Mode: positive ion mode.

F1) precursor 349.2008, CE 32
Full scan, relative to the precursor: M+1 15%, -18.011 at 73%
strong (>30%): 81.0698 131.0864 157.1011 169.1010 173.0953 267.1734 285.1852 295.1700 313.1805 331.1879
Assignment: Losses from the precursor: 2 H2O to 313.1805, 3 H2O to 295.1700, CH2O2 + H2O to 285.1852. Fragments: 313.1805 C20H25O3+, 295.1700 C20H23O2+. Ion C20H29O5+, likely [M+H]+ of C20H28O5; structure open. Estimated probability 0.72. Retention 557 s.

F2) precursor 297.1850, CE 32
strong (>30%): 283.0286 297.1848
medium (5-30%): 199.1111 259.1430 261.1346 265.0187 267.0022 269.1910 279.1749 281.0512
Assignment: Losses from the precursor: H2O to 279.1749. Ion formula probably C20H25O2+. A better scan would help confirm this. Estimated probability 0.84. The spectrum may be mixed. Retention 557 s.

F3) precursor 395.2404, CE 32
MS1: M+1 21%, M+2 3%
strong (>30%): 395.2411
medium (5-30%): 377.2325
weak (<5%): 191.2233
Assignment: Composition C20H36NaO6+; not identified further. A better scan would help confirm this. Retention 558 s.

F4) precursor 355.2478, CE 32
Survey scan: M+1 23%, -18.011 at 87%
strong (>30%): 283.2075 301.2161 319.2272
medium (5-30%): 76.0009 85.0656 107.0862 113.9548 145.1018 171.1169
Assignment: Losses from the precursor: 2 H2O to 319.2272, 3 H2O to 301.2161. Fragment formulas: 319.2272 C20H31O3+, 301.2161 C20H29O2+, 145.1018 C11H13+, 85.0656 C5H9O+. Composition C20H35O5+; not identified further. Estimated probability 0.98. Retention 558 s.
Candidates for C20H34O5 [M+H]+, with the chance of each: 6-beta-Prostaglandin I1, CCCCCC(O)C=CC1C(O)CC2OC(CCCCC(=O)O)CC21: 30% | alprostadil, CCCCCC(O)C=CC1C(O)CC(=O)C1CCCCCCC(=O)O: 26% | CC1C2CCC3C(O)C2(CC(O)C2(O)C1CC(O)C2(C)C)CC3(C)O: 5% | Prostaglandin H1, CCCCCC(O)C=CC1C2CC(OO2)C1CCCCCCC(=O)O: 5% | not listed: 34%

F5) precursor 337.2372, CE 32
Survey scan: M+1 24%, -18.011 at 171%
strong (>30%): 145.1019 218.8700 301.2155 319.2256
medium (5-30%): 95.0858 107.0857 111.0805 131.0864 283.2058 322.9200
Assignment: Losses from the precursor: 2 H2O to 301.2155, 3 H2O to 283.2058. By mass alone: 111.0805 C7H11O+, 107.0857 C8H11+, 95.0858 C7H11+. No formula scored well. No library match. Retention 558 s.

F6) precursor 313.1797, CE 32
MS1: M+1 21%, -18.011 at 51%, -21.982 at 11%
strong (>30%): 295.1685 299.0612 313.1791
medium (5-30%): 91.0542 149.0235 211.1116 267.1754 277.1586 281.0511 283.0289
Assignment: Losses from the precursor: H2O to 295.1685, 2 H2O to 277.1586, CH2O2 to 267.1754. By mass alone: 91.0542 C7H7+. No formula scored well. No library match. Retention 559 s.

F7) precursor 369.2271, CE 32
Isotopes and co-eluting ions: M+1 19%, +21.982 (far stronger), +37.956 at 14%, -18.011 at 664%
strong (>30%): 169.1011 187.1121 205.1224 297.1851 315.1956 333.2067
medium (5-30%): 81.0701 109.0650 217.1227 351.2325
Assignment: Losses from the precursor: 2 H2O to 333.2067, 3 H2O to 315.1956. Fragment formulas: 333.2067 C20H29O4+, 315.1956 C20H27O3+, 297.1851 C20H25O2+, 205.1224 C13H17O2+. Ion C20H33O6+, likely [M+H]+ of C20H32O6; structure open. Estimated probability 0.79. Retention 559 s.

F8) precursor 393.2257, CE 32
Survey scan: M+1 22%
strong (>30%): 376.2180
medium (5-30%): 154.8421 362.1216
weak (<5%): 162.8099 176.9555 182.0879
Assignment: Ion formula probably C20H34NaO6+. A better scan would help confirm this. Some main peaks are unassigned, so the spectrum may be mixed. Retention 559 s.

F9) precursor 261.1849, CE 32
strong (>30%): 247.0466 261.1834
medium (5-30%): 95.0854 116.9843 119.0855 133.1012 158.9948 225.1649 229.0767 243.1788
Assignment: By mass alone: 133.1012 C10H13+, 119.0855 C9H11+, 95.0854 C7H11+. No formula scored well. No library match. The spectrum may be mixed. Retention 560 s.

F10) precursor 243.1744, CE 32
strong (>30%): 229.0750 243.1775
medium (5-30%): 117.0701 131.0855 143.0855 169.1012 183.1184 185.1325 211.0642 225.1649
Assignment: By mass alone: 169.1012 C13H13+, 131.0855 C10H11+, 117.0701 C9H9+. No formula scored well. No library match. The spectrum may be mixed. Retention 560 s.

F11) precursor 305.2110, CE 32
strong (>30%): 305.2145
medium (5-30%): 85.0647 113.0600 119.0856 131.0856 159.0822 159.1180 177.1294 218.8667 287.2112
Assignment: By mass alone: 131.0856 C10H11+, 113.0600 C6H9O2+, 85.0647 C5H9O+. No formula scored well. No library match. The spectrum may be mixed. Retention 560 s.

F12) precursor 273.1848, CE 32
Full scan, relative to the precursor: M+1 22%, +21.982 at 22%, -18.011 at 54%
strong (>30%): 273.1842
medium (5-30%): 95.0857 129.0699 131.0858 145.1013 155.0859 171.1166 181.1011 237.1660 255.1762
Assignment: Fragment formulas: 155.0859 C12H11+, 129.0699 C10H9+. Composition C18H25O2+; not identified further. Estimated probability 1.00. Retention 560 s.

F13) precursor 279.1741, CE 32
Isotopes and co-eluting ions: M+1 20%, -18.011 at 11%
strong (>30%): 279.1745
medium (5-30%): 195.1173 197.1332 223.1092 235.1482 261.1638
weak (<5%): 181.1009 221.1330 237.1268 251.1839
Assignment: Losses from the precursor: H2O to 261.1638, C3H6 to 237.1268. Main product ions: 261.1638 C20H21+, 235.1482 C18H19+. A weak lead: FA 20:8, C20H24O2, [M+H-H2O]+. Estimated probability 0.54. Retention 560 s.

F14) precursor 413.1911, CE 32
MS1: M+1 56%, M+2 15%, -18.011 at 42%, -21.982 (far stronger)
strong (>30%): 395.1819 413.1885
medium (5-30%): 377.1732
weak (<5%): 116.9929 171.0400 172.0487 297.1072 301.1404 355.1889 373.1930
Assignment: Losses from the precursor: H2O to 395.1819. By mass alone: 171.0400 C6H7N2O4+. No formula scored well. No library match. Retention 560 s.

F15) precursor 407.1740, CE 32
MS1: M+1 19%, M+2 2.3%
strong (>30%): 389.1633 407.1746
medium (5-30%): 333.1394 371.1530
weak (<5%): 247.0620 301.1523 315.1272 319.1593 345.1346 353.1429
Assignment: Losses from the precursor: H2O to 389.1633, 2 H2O to 371.1530. No formula scored well. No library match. Retention 561 s.

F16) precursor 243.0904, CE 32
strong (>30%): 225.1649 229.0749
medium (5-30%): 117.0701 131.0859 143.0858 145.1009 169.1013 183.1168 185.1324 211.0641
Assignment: Likely metal adduct ion. A better scan would help confirm this. Estimated probability 0.87. The spectrum may be mixed. Retention 561 s.

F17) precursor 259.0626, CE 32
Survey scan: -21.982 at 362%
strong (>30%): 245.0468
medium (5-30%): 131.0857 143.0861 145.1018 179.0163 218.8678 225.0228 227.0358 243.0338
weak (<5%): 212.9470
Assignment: Losses from the precursor: CH4O to 227.0358. By mass alone: 143.0861 C11H11+, 131.0857 C10H11+. No formula scored well. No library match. Retention 561 s.

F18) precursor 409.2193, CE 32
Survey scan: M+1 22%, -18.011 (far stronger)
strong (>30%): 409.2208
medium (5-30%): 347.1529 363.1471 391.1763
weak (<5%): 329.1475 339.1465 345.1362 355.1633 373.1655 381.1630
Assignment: Ion formula probably C20H34NaO7+. This ion alone may not settle the call. Retention 561 s.

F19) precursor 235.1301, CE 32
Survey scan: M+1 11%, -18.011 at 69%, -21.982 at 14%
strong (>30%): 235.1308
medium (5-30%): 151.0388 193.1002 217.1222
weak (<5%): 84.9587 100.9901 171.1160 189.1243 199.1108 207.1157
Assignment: Losses from the precursor: CH2O2 to 189.1243. Ion formula probably C12H20NaO3+. A better scan would help confirm this. Retention 562 s.

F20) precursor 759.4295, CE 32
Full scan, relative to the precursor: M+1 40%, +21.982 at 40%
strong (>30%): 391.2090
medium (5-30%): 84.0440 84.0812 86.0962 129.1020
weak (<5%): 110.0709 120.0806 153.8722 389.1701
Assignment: Ion formula probably C40H64NaO12+. This ion alone may not settle the call. Estimated probability 0.70. Retention 562 s.

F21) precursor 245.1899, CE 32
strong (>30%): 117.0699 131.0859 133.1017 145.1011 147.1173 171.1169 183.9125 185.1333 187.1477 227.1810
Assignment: By mass alone: 171.1169 C13H15+, 145.1011 C11H13+, 131.0859 C10H11+. No formula scored well. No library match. The spectrum may be mixed. Retention 562 s.

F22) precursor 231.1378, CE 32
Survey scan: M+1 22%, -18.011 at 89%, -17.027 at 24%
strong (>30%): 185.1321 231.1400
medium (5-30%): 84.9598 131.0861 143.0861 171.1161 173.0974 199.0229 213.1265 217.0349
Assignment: Losses from the precursor: H2O to 213.1265, CH2O2 to 185.1321, C2H4O2 to 171.1161. By mass alone: 143.0861 C11H11+, 131.0861 C10H11+. No formula scored well. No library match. Retention 562 s.

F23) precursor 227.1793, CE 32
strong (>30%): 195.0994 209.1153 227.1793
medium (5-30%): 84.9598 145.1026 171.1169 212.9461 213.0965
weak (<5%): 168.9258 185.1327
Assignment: Composition C17H23+; not identified further. A better scan would help confirm this. Some main peaks are unassigned, so the spectrum may be mixed. The spectrum may be mixed. Retention 562 s.

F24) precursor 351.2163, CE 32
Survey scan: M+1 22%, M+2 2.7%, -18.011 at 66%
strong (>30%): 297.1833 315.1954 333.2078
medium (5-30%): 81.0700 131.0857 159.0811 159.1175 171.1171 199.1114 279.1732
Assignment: Losses from the precursor: 2 H2O to 315.1954. Assigned ions: 315.1954 C20H27O3+, 159.0811 C11H11O+, 131.0857 C10H11+. Ion C20H31O5+, likely [M+H]+ of C20H30O5; structure open. Estimated probability 0.73. Retention 562 s.

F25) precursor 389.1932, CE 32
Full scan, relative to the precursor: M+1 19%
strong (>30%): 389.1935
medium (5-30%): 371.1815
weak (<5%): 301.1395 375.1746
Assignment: Ion C20H30NaO6+, likely [M+Na]+ of C20H30O6; structure open. Retention 563 s.

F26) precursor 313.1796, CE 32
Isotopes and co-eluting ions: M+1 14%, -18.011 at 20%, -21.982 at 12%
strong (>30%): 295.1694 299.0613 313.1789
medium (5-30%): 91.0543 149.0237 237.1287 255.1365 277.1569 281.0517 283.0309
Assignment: Losses from the precursor: H2O to 295.1694. By mass alone: 91.0543 C7H7+. No formula scored well. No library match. Retention 563 s.

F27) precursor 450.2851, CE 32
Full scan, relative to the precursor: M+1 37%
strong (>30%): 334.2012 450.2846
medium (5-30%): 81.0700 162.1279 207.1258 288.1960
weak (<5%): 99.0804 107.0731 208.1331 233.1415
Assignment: Main product ions: 334.2012 C19H28NO4+, 288.1960 C18H26NO2+. Ion formula probably C25H40NO6+. Estimated probability 0.83. Retention 564 s.

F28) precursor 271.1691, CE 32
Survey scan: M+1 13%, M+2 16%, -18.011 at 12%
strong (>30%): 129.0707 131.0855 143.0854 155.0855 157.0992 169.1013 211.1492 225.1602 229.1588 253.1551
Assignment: Losses from the precursor: C2H2O to 229.1588, C2H4O2 to 211.1492. By mass alone: 169.1013 C13H13+, 155.0855 C12H11+, 131.0855 C10H11+. No formula scored well. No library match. Retention 565 s.

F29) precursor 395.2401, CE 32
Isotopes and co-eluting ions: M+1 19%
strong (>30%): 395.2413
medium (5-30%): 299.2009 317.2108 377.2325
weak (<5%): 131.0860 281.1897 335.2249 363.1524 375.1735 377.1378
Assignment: Composition C20H36NaO6+; not identified further. A better scan would help confirm this. Retention 565 s.

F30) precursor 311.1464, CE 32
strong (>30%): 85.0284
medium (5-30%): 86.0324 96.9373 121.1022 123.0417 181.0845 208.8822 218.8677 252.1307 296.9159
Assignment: By mass alone: 85.0284 C4H5O2+. No formula scored well. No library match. The spectrum may be mixed. Retention 565 s.

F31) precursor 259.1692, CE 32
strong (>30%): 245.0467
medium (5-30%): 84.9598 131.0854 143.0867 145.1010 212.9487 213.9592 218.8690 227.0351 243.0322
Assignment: Composition C17H23O2+; not identified further. A better scan would help confirm this. Some main peaks are unassigned, so the spectrum may be mixed. The spectrum may be mixed. Retention 565 s.

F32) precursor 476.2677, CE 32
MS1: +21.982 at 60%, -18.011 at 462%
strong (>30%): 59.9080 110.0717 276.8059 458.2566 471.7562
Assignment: Losses from the precursor: H2O to 458.2566. Composition C23H42NO7S+; not identified further. A better scan would help confirm this. Some main peaks are unassigned, so the spectrum may be mixed. Retention 565 s.

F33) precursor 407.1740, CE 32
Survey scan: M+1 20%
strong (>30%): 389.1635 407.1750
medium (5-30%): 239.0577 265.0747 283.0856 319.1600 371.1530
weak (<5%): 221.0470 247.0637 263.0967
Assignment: Losses from the precursor: H2O to 389.1635, 2 H2O to 371.1530. No formula scored well. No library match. Retention 566 s.

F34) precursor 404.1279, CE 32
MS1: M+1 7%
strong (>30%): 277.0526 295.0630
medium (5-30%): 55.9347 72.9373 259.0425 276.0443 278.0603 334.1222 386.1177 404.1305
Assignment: Likely iron adduct ion: FeC12H32N2O7S+. Estimated probability 0.80. Retention 566 s.

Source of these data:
Source: Homo sapiens
Acquired on: Thermo Q Exactive HF-X Orbitrap
Material: seminal plasma
Clinical group: normal semen quality
Birth outcome: Live birth
Sample: chromatography: Reversed phase; Acquity UPLC HSS T3 C18 (100 x 2.1mm, 1.8um); seminal quality: NSQ
Title: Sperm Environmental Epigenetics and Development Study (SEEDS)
